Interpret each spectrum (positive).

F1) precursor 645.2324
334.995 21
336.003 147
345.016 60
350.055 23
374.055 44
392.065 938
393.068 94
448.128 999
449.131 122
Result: Tentative composition C33H39O13+. The selected precursor is its M+2 isotope peak. Retention time: 338 s.

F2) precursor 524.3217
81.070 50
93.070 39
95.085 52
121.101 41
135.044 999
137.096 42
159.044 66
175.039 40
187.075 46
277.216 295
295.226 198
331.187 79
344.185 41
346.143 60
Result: Ion C28H46NO8+, likely [M+NH4]+ of C28H42O8; structure open. Confidence 0.79. Retention time: 340 s.
Assigned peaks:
- m/z 81.070 C6H9+
- m/z 95.085 C7H11+
- m/z 135.044 C8H7O2+
- m/z 137.096 C9H13O+
- m/z 159.044 C10H7O2+
- m/z 175.039 C10H7O3+
- m/z 187.075 C12H11O2+
- m/z 277.216 C18H29O2+
- m/z 295.226 C18H31O3+

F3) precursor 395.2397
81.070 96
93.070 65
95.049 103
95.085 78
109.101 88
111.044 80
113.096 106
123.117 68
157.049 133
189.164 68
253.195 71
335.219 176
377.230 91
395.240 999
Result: Tentative composition C20H36NaO6+. Confidence 0.72. Retention time: 340 s.
Assigned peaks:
- m/z 81.070 C6H9+
- m/z 93.070 C7H9+
- m/z 95.049 C6H7O+
- m/z 95.085 C7H11+
- m/z 109.101 C8H13+
- m/z 111.044 C6H7O2+
- m/z 113.096 C7H13O+
- m/z 123.117 C9H15+
- m/z 157.049 C7H9O4+
- m/z 189.164 C14H21+
- m/z 253.195 C19H25+
- m/z 335.219 C18H32NaO4+ loss of C2H4O2
- m/z 377.230 C20H34NaO5+ loss of H2O
- m/z 395.240 C20H36NaO6+ (precursor)

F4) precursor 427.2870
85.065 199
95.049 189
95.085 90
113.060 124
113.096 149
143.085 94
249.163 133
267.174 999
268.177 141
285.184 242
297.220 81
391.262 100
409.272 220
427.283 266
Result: By mass alone: 143.085 C11H11+, 113.096 C7H13O+, 113.060 C6H9O2+, 95.085 C7H11+, 95.049 C6H7O+, 85.065 C5H9O+. Retention time: 341 s.

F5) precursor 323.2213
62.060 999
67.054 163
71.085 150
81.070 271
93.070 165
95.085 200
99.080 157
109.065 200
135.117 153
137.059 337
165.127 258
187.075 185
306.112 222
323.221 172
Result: The ion is C19H31O4+. Confidence 1.00. Retention time: 356 s.
Assigned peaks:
- m/z 67.054 C5H7+
- m/z 71.085 C5H11+
- m/z 81.070 C6H9+
- m/z 93.070 C7H9+
- m/z 95.085 C7H11+
- m/z 99.080 C6H11O+
- m/z 109.065 C7H9O+
- m/z 135.117 C10H15+
- m/z 137.059 C8H9O2+
- m/z 165.127 C11H17O+
- m/z 323.221 C19H31O4+ (precursor)

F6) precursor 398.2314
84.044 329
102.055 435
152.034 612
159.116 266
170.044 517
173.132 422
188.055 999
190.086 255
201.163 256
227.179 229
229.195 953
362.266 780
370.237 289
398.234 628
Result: Ion C24H32NO4+, likely [M+H]+ of C24H31NO4; structure open. Class: Pyrrolines. Confidence 0.90. Retention time: 360 s.
Assigned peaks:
- m/z 84.044 C4H6NO+
- m/z 102.055 C4H8NO2+
- m/z 152.034 C7H6NO3+
- m/z 159.116 C12H15+
- m/z 170.044 C7H8NO4+
- m/z 173.132 C13H17+
- m/z 190.086 C11H12NO2+
- m/z 201.163 C15H21+
- m/z 227.179 C17H23+
- m/z 229.195 C17H25+
- m/z 370.237 C23H32NO3+ loss of CO
- m/z 398.234 C24H32NO4+ (precursor)
Ranked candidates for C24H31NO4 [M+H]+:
- Altercrasin E, CC=CC1C=C2C=CC3CC(C)CCC3C2(C)C(=O)C12C(=O)NC(C(C)O)C2=O, p=0.15
- CC=CC=CC1C=CC2CC(C)C=CC2C1(C)C(O)=C1C(=O)NC(C(C)O)C1=O (in silico), p=0.10
- not listed, p=0.75

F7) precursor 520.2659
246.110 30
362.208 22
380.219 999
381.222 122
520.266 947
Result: Ion C29H39NNaO6+, likely [M+Na]+ of C29H39NO6; structure open. Confidence 0.83. Retention time: 364 s.
Assigned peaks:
- m/z 380.219 C22H31NNaO3+
- m/z 520.266 C29H39NNaO6+ (precursor)

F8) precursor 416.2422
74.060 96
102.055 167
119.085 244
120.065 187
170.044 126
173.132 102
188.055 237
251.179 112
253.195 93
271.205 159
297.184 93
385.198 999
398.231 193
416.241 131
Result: Ion C24H34NO5+, likely [M+H]+ of C24H33NO5; structure open. This scan alone may not settle the call. Confidence 0.76. Retention time: 366 s.
Assigned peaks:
- m/z 74.060 C3H8NO+
- m/z 102.055 C4H8NO2+
- m/z 119.085 C9H11+
- m/z 120.065 C4H10NO3+
- m/z 170.044 C7H8NO4+
- m/z 173.132 C13H17+
- m/z 188.055 C7H10NO5+
- m/z 251.179 C19H23+
- m/z 253.195 C19H25+
- m/z 271.205 C19H27O+
- m/z 297.184 C20H25O2+
- m/z 398.231 C24H32NO4+ loss of H2O
- m/z 416.241 C24H34NO5+ (precursor)

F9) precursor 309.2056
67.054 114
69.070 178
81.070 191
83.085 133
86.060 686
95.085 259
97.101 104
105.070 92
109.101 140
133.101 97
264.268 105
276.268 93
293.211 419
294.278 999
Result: The ion is C18H29O4+. This scan alone may not settle the call. Much of the strong signal is not assigned to this ion. Retention time: 368 s.

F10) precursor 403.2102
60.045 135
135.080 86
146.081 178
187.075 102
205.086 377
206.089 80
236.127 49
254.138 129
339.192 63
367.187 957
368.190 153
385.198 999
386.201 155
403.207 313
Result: The ion is C23H31O6+. This scan alone may not settle the call. Retention time: 370 s.

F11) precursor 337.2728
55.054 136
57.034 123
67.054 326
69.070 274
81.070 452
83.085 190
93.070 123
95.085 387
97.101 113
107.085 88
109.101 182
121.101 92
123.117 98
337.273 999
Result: Probably MG 18:2, C21H38O4, as [M+H-H2O]+. Confidence 0.70. Retention time: 372 s.
Assigned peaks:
- m/z 55.054 C4H7+
- m/z 57.034 C3H5O+
- m/z 67.054 C5H7+
- m/z 69.070 C5H9+
- m/z 81.070 C6H9+
- m/z 83.085 C6H11+
- m/z 93.070 C7H9+
- m/z 95.085 C7H11+
- m/z 97.101 C7H13+
- m/z 107.085 C8H11+
- m/z 109.101 C8H13+
- m/z 123.117 C9H15+
- m/z 337.273 C21H37O3+ (precursor)

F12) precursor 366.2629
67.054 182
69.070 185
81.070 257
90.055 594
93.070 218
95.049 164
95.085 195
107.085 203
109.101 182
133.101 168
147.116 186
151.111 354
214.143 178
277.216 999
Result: Ion C21H36NO4+, likely [M+H]+ of C21H35NO4; structure open. Class: Carboxylic acids and derivatives. Confidence 0.85. Retention time: 376 s.
Assigned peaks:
- m/z 67.054 C5H7+
- m/z 69.070 C5H9+
- m/z 81.070 C6H9+
- m/z 90.055 C3H8NO2+
- m/z 93.070 C7H9+
- m/z 95.049 C6H7O+
- m/z 95.085 C7H11+
- m/z 107.085 C8H11+
- m/z 109.101 C8H13+
- m/z 133.101 C10H13+
- m/z 147.116 C11H15+
- m/z 151.111 C10H15O+
- m/z 214.143 C11H20NO3+
- m/z 277.216 C18H29O2+ loss of C3H7NO2

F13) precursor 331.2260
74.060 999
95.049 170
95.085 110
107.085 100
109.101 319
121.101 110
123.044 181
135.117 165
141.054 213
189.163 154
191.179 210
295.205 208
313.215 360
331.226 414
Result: Ion C21H31O3+, likely [M+H]+ of C21H30O3; structure open. Confidence 0.95. Retention time: 378 s.
Assigned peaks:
- m/z 95.049 C6H7O+
- m/z 95.085 C7H11+
- m/z 107.085 C8H11+
- m/z 109.101 C8H13+
- m/z 123.044 C7H7O2+
- m/z 135.117 C10H15+
- m/z 141.054 C7H9O3+
- m/z 189.163 C14H21+
- m/z 191.179 C14H23+
- m/z 295.205 C21H27O+ loss of 2 H2O
- m/z 313.215 C21H29O2+ loss of H2O
- m/z 331.226 C21H31O3+ (precursor)

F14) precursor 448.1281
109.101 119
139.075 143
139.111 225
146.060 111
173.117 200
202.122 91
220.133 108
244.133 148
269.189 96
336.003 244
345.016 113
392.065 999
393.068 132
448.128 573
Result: Precursor loses C4H8 to 392.065. By mass alone: 173.117 C9H17O3+, 139.111 C9H15O+, 139.075 C8H11O2+, 109.101 C8H13+. Formula candidates: C18H28NO8P2+ 0.43. Retention time: 378 s.

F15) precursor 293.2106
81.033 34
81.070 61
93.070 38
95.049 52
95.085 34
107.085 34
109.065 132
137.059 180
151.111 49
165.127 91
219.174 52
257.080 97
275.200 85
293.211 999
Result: Tentatively the lipid FA 18:4;O (C18H28O3, [M+H]+). Confidence 0.50. Retention time: 379 s.
Assigned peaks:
- m/z 81.033 C5H5O+
- m/z 81.070 C6H9+
- m/z 93.070 C7H9+
- m/z 95.049 C6H7O+
- m/z 95.085 C7H11+
- m/z 107.085 C8H11+
- m/z 109.065 C7H9O+
- m/z 137.059 C8H9O2+
- m/z 151.111 C10H15O+
- m/z 165.127 C11H17O+
- m/z 219.174 C15H23O+ loss of C3H6O2
- m/z 275.200 C18H27O2+ loss of H2O
- m/z 293.211 C18H29O3+ (precursor)

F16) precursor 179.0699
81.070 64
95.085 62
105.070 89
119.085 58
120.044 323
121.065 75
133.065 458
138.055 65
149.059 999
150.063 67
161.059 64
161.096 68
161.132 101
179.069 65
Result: Ion C10H11O3+, likely [M+H]+ of C10H10O3; structure open. Confidence 0.85. Retention time: 381 s.
Assigned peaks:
- m/z 81.070 C6H9+ loss of C4H2O3
- m/z 95.085 C7H11+ loss of C3O3
- m/z 105.070 C8H9+ loss of C2H2O3
- m/z 121.065 C8H9O+ loss of C2H2O2
- m/z 133.065 C9H9O+ loss of CH2O2
- m/z 149.059 C9H9O2+ loss of CH2O
- m/z 161.059 C10H9O2+ loss of H2O
- m/z 179.069 C10H11O3+ (precursor)

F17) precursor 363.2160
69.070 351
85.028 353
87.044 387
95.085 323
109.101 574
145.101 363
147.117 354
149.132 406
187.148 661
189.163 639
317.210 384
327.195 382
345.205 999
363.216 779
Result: Ion C21H31O5+, likely [M+H]+ of C21H30O5; structure open. Confidence 0.87. Retention time: 381 s.
Assigned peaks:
- m/z 69.070 C5H9+
- m/z 85.028 C4H5O2+
- m/z 87.044 C4H7O2+
- m/z 95.085 C7H11+
- m/z 109.101 C8H13+
- m/z 145.101 C11H13+
- m/z 147.117 C11H15+
- m/z 149.132 C11H17+
- m/z 187.148 C14H19+
- m/z 189.163 C14H21+
- m/z 317.210 C20H29O3+ loss of CH2O2
- m/z 327.195 C21H27O3+ loss of 2 H2O
- m/z 345.205 C21H29O4+ loss of H2O
- m/z 363.216 C21H31O5+ (precursor)

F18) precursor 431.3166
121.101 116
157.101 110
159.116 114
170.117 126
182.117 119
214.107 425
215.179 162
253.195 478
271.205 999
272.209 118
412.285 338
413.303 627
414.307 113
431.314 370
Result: By mass alone: 170.117 C9H16NO2+, 159.116 C12H15+, 157.101 C12H13+. Retention time: 388 s.

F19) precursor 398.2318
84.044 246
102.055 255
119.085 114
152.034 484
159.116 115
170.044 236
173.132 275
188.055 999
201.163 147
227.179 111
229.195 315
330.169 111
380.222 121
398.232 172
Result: Ion C24H32NO4+, likely [M+H]+ of C24H31NO4; structure open. Class: Pyrrolines. Confidence 0.94. Retention time: 388 s.
Assigned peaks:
- m/z 84.044 C4H6NO+
- m/z 102.055 C4H8NO2+
- m/z 119.085 C9H11+
- m/z 152.034 C7H6NO3+
- m/z 159.116 C12H15+
- m/z 170.044 C7H8NO4+
- m/z 173.132 C13H17+
- m/z 201.163 C15H21+
- m/z 227.179 C17H23+
- m/z 229.195 C17H25+
- m/z 330.169 C19H24NO4+ loss of C5H8
- m/z 380.222 C24H30NO3+ loss of H2O
- m/z 398.232 C24H32NO4+ (precursor)
Ranked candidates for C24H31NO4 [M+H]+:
- Altercrasin E, CC=CC1C=C2C=CC3CC(C)CCC3C2(C)C(=O)C12C(=O)NC(C(C)O)C2=O, p=0.15
- CC=CC=CC1C=CC2CC(C)C=CC2C1(C)C(O)=C1C(=O)NC(C(C)O)C1=O (in silico), p=0.10
- not listed, p=0.75

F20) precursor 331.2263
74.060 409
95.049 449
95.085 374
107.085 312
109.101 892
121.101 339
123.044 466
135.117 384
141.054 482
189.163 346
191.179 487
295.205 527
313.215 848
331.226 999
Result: Ion C21H31O3+, likely [M+H]+ of C21H30O3; structure open. Class: Prenol lipids. Confidence 0.88. Retention time: 388 s.
Assigned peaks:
- m/z 95.049 C6H7O+
- m/z 95.085 C7H11+
- m/z 107.085 C8H11+
- m/z 109.101 C8H13+
- m/z 123.044 C7H7O2+
- m/z 135.117 C10H15+
- m/z 141.054 C7H9O3+
- m/z 189.163 C14H21+
- m/z 191.179 C14H23+
- m/z 295.205 C21H27O+ loss of 2 H2O
- m/z 313.215 C21H29O2+ loss of H2O
- m/z 331.226 C21H31O3+ (precursor)

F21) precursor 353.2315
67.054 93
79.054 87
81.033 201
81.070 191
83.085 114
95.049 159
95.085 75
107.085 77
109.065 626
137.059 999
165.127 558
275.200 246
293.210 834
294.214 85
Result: Ion C20H33O5+, likely [M+H]+ of C20H32O5; structure open. Confidence 0.84. Retention time: 389 s.
Assigned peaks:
- m/z 67.054 C5H7+
- m/z 79.054 C6H7+
- m/z 81.033 C5H5O+
- m/z 81.070 C6H9+
- m/z 83.085 C6H11+
- m/z 95.049 C6H7O+
- m/z 95.085 C7H11+
- m/z 107.085 C8H11+
- m/z 109.065 C7H9O+
- m/z 137.059 C8H9O2+
- m/z 165.127 C11H17O+
- m/z 275.200 C18H27O2+ loss of C2H6O3
- m/z 293.210 C18H29O3+ loss of C2H4O2

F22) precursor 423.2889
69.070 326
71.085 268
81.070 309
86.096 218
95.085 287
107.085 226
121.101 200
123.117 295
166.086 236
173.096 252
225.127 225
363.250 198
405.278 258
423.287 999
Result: Precursor loses H2O to 405.278. By mass alone: 123.117 C9H15+, 107.085 C8H11+, 95.085 C7H11+, 86.096 C5H12N+, 81.070 C6H9+, 71.085 C5H11+, 69.070 C5H9+. Often a marker: 86.096 (leucine or isoleucine immonium); isomers are possible. Retention time: 390 s.

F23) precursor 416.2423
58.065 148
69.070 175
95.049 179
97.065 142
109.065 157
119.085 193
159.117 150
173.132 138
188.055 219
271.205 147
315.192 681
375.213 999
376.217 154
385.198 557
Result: Tentative composition C24H34NO5+. Retention time: 391 s.

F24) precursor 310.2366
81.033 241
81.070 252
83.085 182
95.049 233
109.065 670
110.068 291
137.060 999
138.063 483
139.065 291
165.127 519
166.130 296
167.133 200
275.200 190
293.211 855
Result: Ion C18H32NO3+, likely [M+NH4]+ of C18H28O3; structure open. Confidence 0.88. Retention time: 395 s.
Assigned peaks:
- m/z 81.033 C5H5O+
- m/z 81.070 C6H9+
- m/z 83.085 C6H11+
- m/z 95.049 C6H7O+
- m/z 109.065 C7H9O+
- m/z 137.060 C8H9O2+
- m/z 165.127 C11H17O+
- m/z 275.200 C18H27O2+ loss of H2O + NH3
- m/z 293.211 C18H29O3+ loss of NH3

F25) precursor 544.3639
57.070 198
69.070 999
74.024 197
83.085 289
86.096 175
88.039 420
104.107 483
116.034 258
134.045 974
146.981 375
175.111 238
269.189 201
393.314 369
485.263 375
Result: By mass alone: 116.034 C4H6NO3+, 104.107 C5H14NO+, 88.039 C3H6NO2+, 86.096 C5H12N+, 83.085 C6H11+, 74.024 C2H4NO2+, 69.070 C5H9+, 57.070 C4H9+. Often a marker: 104.107 (choline), 86.096 (leucine or isoleucine immonium); isomers are possible. Formula candidates: C32H50NO6+ 0.19. Retention time: 396 s.

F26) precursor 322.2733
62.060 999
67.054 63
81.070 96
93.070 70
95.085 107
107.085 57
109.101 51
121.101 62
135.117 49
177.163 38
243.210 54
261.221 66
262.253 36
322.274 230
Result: Tentatively the lipid NAE 18:3 (C20H35NO2, [M+H]+). Confidence 0.98. Retention time: 401 s.
Assigned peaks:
- m/z 62.060 C2H8NO+
- m/z 67.054 C5H7+
- m/z 81.070 C6H9+
- m/z 93.070 C7H9+
- m/z 95.085 C7H11+
- m/z 107.085 C8H11+
- m/z 109.101 C8H13+
- m/z 135.117 C10H15+
- m/z 243.210 C18H27+ loss of C2H9NO2
- m/z 261.221 C18H29O+ loss of C2H7NO
- m/z 322.274 C20H36NO2+ (precursor)

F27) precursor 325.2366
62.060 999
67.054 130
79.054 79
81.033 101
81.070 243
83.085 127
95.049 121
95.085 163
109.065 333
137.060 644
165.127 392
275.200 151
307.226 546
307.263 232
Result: Ion C19H33O4+, likely [M+H]+ of C19H32O4; structure open. Confidence 0.93. Retention time: 402 s.
Assigned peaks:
- m/z 67.054 C5H7+
- m/z 79.054 C6H7+
- m/z 81.033 C5H5O+
- m/z 81.070 C6H9+
- m/z 83.085 C6H11+
- m/z 95.049 C6H7O+
- m/z 95.085 C7H11+
- m/z 109.065 C7H9O+
- m/z 137.060 C8H9O2+
- m/z 165.127 C11H17O+
- m/z 275.200 C18H27O2+ loss of CH6O2
- m/z 307.226 C19H31O3+ loss of H2O

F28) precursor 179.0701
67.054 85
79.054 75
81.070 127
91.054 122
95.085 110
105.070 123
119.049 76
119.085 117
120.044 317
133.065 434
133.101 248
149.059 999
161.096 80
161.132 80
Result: Ion C10H11O3+, likely [M+H]+ of C10H10O3; structure open. Confidence 0.84. Retention time: 409 s.
Assigned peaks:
- m/z 67.054 C5H7+
- m/z 79.054 C6H7+
- m/z 81.070 C6H9+ loss of C4H2O3
- m/z 91.054 C7H7+ loss of C3H4O3
- m/z 95.085 C7H11+ loss of C3O3
- m/z 105.070 C8H9+ loss of C2H2O3
- m/z 119.049 C8H7O+ loss of C2H4O2
- m/z 133.065 C9H9O+ loss of CH2O2
- m/z 149.059 C9H9O2+ loss of CH2O

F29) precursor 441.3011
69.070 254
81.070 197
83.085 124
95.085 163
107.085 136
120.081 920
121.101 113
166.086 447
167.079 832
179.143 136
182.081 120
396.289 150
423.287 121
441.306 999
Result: By mass alone: 120.081 C8H10N+, 107.085 C8H11+, 95.085 C7H11+, 83.085 C6H11+, 81.070 C6H9+, 69.070 C5H9+. Often a marker: 120.081 (phenylalanine immonium); isomers are possible. Retention time: 410 s.

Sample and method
Organism or sample type: Alternaria
Acquired on: Q Exactive
Sample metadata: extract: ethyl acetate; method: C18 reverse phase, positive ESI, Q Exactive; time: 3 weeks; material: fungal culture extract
Study: Chemical and Genetic Fungal Diversity
Keywords: LCMS, ALTERNARIA
